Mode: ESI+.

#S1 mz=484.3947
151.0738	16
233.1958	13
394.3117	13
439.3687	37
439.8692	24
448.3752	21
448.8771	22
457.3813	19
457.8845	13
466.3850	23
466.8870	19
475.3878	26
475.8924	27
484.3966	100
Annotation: Precursor loses HCN to 457.3813. Observed at 333 s.

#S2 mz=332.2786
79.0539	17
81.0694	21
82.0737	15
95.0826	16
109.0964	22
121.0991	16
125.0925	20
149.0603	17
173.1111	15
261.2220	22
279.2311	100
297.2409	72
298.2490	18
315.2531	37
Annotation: Composition C18H38NO4+; not identified further. Observed at 348 s.

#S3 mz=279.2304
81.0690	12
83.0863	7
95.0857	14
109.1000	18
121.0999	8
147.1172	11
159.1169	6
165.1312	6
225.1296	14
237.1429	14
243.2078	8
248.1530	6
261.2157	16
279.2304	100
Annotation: Composition C18H31O2+; not identified further. Observed at 346 s.

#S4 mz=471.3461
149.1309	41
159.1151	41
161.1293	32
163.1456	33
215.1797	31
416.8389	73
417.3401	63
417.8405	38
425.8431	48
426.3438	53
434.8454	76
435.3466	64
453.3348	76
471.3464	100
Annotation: C30H47O4+; most likely C30H46O4 as [M+H]+. No structure assigned. Observed at 347 s.

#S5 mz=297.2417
81.0703	19	C6H9+
95.0858	15	C7H11+
97.1028	7
107.0855	11	C8H11+
109.1004	27	C8H13+
121.0986	10
123.1142	14
137.1296	8
145.1009	13	C11H13+
179.1389	8
261.2184	23
279.2316	100	C18H31O2+
280.2327	19
297.2416	47	C18H33O3+ (precursor)
Annotation: Composition C18H33O3+; not identified further. This scan alone may not settle the call. Confidence 0.98. Observed at 345 s.

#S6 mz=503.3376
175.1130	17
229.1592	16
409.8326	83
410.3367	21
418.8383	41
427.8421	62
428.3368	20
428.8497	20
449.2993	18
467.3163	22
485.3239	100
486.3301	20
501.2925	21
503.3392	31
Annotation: Best ion formula, uncertain: C30H47O6+. This scan alone may not settle the call. Observed at 335 s.

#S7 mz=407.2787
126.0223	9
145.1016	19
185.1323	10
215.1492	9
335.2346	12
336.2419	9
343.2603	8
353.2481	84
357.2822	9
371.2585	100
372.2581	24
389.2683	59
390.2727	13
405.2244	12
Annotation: C24H39O5+; most likely C24H38O5 as [M+H]+. No structure assigned. Observed at 337 s.

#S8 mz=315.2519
81.0694	33	C6H9+
95.0854	26	C7H11+
109.1006	33	C8H13+
121.1030	18
123.1147	21
155.1047	11
161.1310	17	C12H17+
165.1289	13
173.1178	16
179.1410	12
261.2181	28
279.2301	100	C18H31O2+
280.2343	27
297.2425	20
Annotation: C18H35O4+; most likely C18H34O4 as [M+H]+. No structure assigned. This scan alone may not settle the call. Confidence 0.78. Observed at 345 s.
Candidates for C18H34O4 [M+H]+, with the chance of each: 18-hydroxy-(9,10)-epoxy-octadecanoate, O=C(O)CCCCCCCC1OC1CCCCCCCCO 0.07; other 0.93

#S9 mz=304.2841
86.0666	2
102.0544	3	C4H8NO2+
109.1059	1
113.0599	3	C6H9O2+
115.0660	1
118.0836	2
122.0815	13	C4H12NO3+
167.0029	1
179.1078	1
204.0826	1
209.1543	1
256.2616	6	C16H34NO+
302.2689	9
304.2835	100	C17H38NO3+ (precursor)
Annotation: Best ion formula, uncertain: C17H38NO3+. Confidence 0.58. Observed at 344 s.

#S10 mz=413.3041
143.0853	11	C11H11+
157.1006	12	C12H13+
159.1165	9	C12H15+
169.0996	10	C13H13+
197.1309	13	C15H17+
199.1461	10
211.1454	12
225.1612	10
271.2241	23
353.2507	9
377.2840	9
395.2928	42	C27H39O2+
396.2954	10
413.3033	100	C27H41O3+ (precursor)
Annotation: C27H41O3+; most likely C27H44O5 as [M+H-2H2O]+. No structure assigned. Likely class: Steroids and steroid derivatives. Confidence 0.74. Observed at 342 s.

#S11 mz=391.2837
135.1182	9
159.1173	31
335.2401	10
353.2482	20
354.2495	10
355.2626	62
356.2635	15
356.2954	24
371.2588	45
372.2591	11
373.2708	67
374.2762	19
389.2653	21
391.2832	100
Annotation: Composition C24H39O4+; not identified further. This scan alone may not settle the call. Observed at 339 s.

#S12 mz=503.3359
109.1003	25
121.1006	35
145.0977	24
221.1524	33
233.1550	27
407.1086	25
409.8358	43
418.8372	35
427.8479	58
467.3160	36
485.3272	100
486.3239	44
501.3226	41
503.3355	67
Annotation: Best ion formula, uncertain: C30H47O6+. Observed at 337 s.

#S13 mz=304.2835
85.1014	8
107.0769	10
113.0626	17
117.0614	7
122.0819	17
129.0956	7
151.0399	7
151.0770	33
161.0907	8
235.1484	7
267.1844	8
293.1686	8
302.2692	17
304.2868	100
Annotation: Fragments with one fitting formula: 85.1014 C6H13+. Observed at 336 s.

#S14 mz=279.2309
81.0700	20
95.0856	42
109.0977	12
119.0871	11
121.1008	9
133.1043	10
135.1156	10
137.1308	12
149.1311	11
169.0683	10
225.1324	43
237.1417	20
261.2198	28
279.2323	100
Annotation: Precursor loses H2O to 261.2198. Fragments with one fitting formula: 149.1311 C11H17+, 135.1156 C10H15+, 121.1008 C9H13+, 95.0856 C7H11+, 81.0700 C6H9+. Observed at 347 s.

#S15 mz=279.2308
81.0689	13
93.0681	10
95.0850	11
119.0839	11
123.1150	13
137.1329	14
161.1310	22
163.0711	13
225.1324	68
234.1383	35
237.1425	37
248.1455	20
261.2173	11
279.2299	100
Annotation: Best ion formula, uncertain: C18H31O2+. Some main peaks are unassigned, so the spectrum may be mixed. Observed at 348 s.

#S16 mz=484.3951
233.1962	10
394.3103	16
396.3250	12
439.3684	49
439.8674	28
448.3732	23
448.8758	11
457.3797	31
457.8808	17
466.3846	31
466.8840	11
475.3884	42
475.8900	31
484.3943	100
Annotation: Precursor loses H2O to 466.3846, 2 H2O to 448.3732. Observed at 330 s.

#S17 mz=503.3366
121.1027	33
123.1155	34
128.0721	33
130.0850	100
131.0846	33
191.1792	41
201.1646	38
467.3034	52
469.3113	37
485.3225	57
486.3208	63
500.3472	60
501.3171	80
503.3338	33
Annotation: Best ion formula, uncertain: C30H47O6+. This scan alone may not settle the call. Observed at 329 s.

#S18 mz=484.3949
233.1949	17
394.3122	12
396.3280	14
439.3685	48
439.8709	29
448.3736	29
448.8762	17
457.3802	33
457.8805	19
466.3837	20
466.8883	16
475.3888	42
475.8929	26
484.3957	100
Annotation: Precursor loses H2O to 466.3837, 2 H2O to 448.3736. Observed at 331 s.

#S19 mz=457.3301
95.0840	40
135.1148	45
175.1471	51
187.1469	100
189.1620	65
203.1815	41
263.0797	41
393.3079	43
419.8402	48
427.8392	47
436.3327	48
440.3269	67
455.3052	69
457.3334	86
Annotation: No confident match or formula. Observed at 328 s.

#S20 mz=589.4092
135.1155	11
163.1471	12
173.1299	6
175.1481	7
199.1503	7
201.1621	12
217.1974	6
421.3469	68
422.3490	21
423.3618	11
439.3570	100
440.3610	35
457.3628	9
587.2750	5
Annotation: C35H57O7+; most likely C35H56O7 as [M+H]+. No structure assigned. Observed at 338 s.

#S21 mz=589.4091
119.0863	11
149.1316	11	C11H17+
159.1175	9
161.1324	9	C12H17+
183.1171	9
185.1309	9	C14H17+
203.1737	11
219.1730	14	C15H23O+
245.1872	10
421.3469	56
422.3496	14
439.3556	100	C30H47O2+
440.3633	21	C30H48O2+•
457.3642	11	C30H49O3+
Annotation: Composition C35H57O7+; not identified further. This scan alone may not settle the call. Confidence 0.95. Observed at 339 s.

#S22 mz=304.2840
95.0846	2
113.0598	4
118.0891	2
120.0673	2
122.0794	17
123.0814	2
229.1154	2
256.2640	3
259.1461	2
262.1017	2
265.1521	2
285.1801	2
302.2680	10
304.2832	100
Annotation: Best ion formula, uncertain: C17H38NO3+. Observed at 343 s.

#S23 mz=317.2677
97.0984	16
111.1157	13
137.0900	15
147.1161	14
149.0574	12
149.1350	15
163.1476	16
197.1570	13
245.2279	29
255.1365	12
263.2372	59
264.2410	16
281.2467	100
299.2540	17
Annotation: Composition C18H37O4+; not identified further. Observed at 333 s.

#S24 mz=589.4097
133.0997	13	C10H13+
145.1011	8	C11H13+
163.1491	7
171.1161	7	C13H15+
201.1664	18
219.1729	10	C15H23O+
227.1764	7
245.1884	9	C17H25O+
353.2790	9
421.3447	65	C30H45O+
422.3477	24
423.3546	8
439.3542	100	C30H47O2+
440.3613	25	C30H48O2+•
Annotation: C35H57O7+; most likely C35H56O7 as [M+H]+. No structure assigned. Confidence 0.72. Observed at 338 s.

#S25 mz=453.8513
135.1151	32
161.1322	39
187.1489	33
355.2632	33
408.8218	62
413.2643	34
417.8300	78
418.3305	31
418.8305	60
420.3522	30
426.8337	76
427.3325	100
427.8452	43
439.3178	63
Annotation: Precursor loses 2 H2O to 417.8300. Fragments with one fitting formula: 161.1322 C12H17+. Observed at 335 s.

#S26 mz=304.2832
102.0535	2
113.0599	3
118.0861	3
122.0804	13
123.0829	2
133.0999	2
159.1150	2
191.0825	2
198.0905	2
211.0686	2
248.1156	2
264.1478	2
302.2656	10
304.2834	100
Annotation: Best ion formula, uncertain: C17H38NO3+. This scan alone may not settle the call. Observed at 345 s.

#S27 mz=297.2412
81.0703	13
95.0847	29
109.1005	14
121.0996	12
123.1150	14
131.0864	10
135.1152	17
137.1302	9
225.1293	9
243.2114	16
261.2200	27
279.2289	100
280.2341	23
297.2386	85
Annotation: Precursor loses H2O to 279.2289, 2 H2O to 261.2200. Fragments with one fitting formula: 109.1005 C8H13+, 95.0847 C7H11+. Observed at 347 s.

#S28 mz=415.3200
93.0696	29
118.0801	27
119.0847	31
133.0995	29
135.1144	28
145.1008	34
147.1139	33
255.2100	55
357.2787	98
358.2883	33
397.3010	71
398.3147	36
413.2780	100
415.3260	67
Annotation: Fragments with one fitting formula: 145.1008 C11H13+, 119.0847 C9H11+, 93.0696 C7H9+. Observed at 334 s.

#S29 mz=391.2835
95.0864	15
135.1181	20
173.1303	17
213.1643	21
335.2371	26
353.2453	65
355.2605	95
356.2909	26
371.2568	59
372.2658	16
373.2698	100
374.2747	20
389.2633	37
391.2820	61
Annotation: Composition C24H39O4+; not identified further. This scan alone may not settle the call. Observed at 338 s.

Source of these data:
Organism or sample type: Mus musculus
Mass spectrometer: maXis
Preparation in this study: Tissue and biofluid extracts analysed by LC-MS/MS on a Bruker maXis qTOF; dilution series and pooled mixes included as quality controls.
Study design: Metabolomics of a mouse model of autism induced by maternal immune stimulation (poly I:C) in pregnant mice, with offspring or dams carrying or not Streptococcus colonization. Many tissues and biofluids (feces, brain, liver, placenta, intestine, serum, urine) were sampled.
Sample: material: feces; treatment: poly I:C, no Streptococcus
Data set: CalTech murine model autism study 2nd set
